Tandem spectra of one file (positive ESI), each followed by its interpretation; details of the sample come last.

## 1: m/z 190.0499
- dominant: 144.0441 [C9H6NO+ (loss of CH2O2)], 162.0547 [C9H8NO2+ (loss of CO)]
- intermediate: 116.0488 [C8H6N+ (loss of C2H2O3)], 117.0478, 120.0466, 134.0300, 136.9291, 145.0777, 163.0599
- minor: 139.0700, 145.0321, 162.1061
What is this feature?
[M+H]+ of C10H7NO3, probably Kynurenic acid, O=C(O)c1cc(=O)c2ccccc2[nH]1. A better scan would help confirm this. (p = 0.76). Observed at 77 s.
Candidates for C10H7NO3 [M+H]+, with the chance of each: 76% Kynurenic acid, O=C(O)c1cc(=O)c2ccccc2[nH]1; 3% 8-hydroxy-2-quinolinecarboxylic acid, O=C(O)c1ccc2cccc(O)c2n1; 21% none of these

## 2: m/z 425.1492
- dominant: 156.0121 [C6H6NO2S+], 186.0327 [C6H8N3O2S+], 204.0456, 425.1501 [C18H25N4O6S+ (precursor)]
- intermediate: 92.0482, 101.0635, 108.0447 [C6H6NO+], 124.0435 [C3H10NO2S+], 124.0862 [C6H10N3+], 213.1105, 261.0201 [C11H7N3O3S+•], 279.0999 [C10H19N2O5S+ (loss of C8H6N2O)], 302.0746, 371.0720
What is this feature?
C18H25N4O6S+; most likely C18H24N4O6S as [M+H]+. No structure assigned. Class: Benzene and substituted derivatives. A better scan would help confirm this. (p = 0.85). Observed at 156 s.
Candidates for C18H24N4O6S [M+H]+, with the chance of each: 18% Cc1cc(C)nc(NS(=O)(=O)c2ccc(NC3OC(C)C(O)C(O)C3O)cc2)n1 (in silico); 82% none of these

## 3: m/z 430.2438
- dominant: 99.0422, 159.0649 [C7H11O4+], 216.1224 [C10H18NO4+]
- intermediate: 121.0670, 123.1173 [C9H15+], 140.9965, 185.0389, 217.1322, 234.9861, 258.8948, 311.1797, 354.8818, 364.9865, 430.2423 [C21H36NO8+ (precursor)]
What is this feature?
Best ion formula, uncertain: C21H36NO8+. (p = 0.56). Observed at 206 s.

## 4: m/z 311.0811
- dominant: 108.0451 [C6H6NO+], 156.0113 [C6H6NO2S+ (loss of C6H9N3O2)], 156.0766 [C6H10N3O2+ (loss of C6H5NO2S)]
- intermediate: 92.0500 [C6H6N+], 141.0534, 154.0619 [C6H8N3O2+ (loss of C6H7NO2S)], 155.0680, 157.0787, 173.0585 [C9H7N3O+•], 218.0233 [C6H8N3O4S+ (loss of C6H7N)], 230.0799, 245.1030 [C12H13N4O2+ (loss of H2O2S)], 311.0807 [C12H15N4O4S+ (precursor)]
- minor: 127.0508
Which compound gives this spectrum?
[M+H]+ of C12H14N4O4S, probably Sulfadimethoxine, COc1cc(NS(=O)(=O)c2ccc(N)cc2)nc(OC)n1. Class: Benzene and substituted derivatives. (p = 0.78). Observed at 231 s.
Candidates for C12H14N4O4S [M+H]+, with the chance of each: 78% Sulfadimethoxine, COc1cc(NS(=O)(=O)c2ccc(N)cc2)nc(OC)n1; 9% sulphamoprine, COc1cc(OC)nc(NS(=O)(=O)c2ccc(N)cc2)n1; 5% Sulfadoxine, COc1ncnc(NS(=O)(=O)c2ccc(N)cc2)c1OC; 8% none of these

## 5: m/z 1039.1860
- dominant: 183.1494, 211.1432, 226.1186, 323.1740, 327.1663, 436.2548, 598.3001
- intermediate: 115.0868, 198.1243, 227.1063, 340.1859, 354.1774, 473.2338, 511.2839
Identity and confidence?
Fragments with one fitting formula: 115.0868 C5H11N2O+. No formula scored well. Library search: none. Observed at 300 s.

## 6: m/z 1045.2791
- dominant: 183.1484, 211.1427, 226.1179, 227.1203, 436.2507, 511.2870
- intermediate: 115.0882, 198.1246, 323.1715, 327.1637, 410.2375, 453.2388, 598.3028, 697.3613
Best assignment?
No formula scored well. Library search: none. Observed at 303 s.

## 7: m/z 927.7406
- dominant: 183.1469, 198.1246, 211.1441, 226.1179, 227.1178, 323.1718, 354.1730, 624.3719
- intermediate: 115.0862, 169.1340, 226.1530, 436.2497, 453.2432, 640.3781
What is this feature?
Fragments with one fitting formula: 169.1340 C9H17N2O+, 115.0862 C5H11N2O+. No formula scored well. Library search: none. Observed at 303 s.

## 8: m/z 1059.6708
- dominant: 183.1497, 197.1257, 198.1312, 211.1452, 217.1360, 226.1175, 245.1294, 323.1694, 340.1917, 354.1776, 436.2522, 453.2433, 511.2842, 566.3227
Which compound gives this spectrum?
Best ion formula, uncertain: C53H93N7NaO13+. The selected precursor is its M+1 isotope peak. (p = 0.60). Observed at 305 s.

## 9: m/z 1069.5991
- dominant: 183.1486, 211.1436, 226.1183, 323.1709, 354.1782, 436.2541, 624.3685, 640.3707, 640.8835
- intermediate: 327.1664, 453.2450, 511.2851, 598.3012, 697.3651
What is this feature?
No formula scored well. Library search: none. Observed at 306 s.

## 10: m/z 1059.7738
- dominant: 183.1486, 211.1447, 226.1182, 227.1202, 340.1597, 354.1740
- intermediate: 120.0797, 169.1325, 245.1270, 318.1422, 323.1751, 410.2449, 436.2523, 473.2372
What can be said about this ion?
No formula scored well. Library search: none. Observed at 307 s.

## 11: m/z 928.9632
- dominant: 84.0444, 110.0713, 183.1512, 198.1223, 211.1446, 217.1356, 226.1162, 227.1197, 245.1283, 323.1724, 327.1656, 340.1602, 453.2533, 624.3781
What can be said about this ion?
Fragments with one fitting formula: 110.0713 C5H8N3+, 84.0444 C4H6NO+. Commonly read as 110.0713 (histidine immonium), 84.0444 (glutamate or glutamine fragment), though other structures fit. No formula scored well. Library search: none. Observed at 309 s.

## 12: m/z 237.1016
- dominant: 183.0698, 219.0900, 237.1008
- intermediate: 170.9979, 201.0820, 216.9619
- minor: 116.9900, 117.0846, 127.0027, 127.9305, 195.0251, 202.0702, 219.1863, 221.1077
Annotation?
Losses from the precursor: 3 H2O to 183.0698. No formula scored well. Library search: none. Observed at 310 s.

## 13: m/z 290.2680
- dominant: 88.0743, 242.2473 [C15H32NO+ (loss of CH4O2)], 243.2526, 290.2674 [C16H36NO3+ (precursor)]
- intermediate: 131.0003, 145.0006, 146.0109, 161.0967, 176.9445, 221.9345, 223.2130, 270.9167, 271.1270, 272.2608
Identity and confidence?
Best ion formula, uncertain: C16H36NO3+. (p = 0.66). Observed at 324 s.

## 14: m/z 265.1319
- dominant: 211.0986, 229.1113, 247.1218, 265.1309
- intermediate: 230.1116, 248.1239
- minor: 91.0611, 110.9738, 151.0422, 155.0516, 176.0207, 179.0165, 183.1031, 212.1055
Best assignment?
Losses from the precursor: H2O to 247.1218, 2 H2O to 229.1113. Candidate ion formulas, none certain: C10H22N2O4P+ (score 0.12, explains 50%). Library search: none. Observed at 365 s.

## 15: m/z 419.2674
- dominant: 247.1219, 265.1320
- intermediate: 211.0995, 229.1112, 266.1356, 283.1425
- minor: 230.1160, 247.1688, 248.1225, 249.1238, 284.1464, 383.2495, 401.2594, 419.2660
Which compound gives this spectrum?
Candidate ion formulas, none certain: C19H39N4O4S+ (score 0.12, explains 82%). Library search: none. Observed at 367 s.

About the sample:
Organism or sample type: Homo sapiens
Acquired on: maXis
Extract: methanol-water (4:1)
Method: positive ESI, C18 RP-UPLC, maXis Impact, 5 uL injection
Clinical group: healthy
Material: breast milk
Tags: breast milk, GNPS, SEED CMI
Accession: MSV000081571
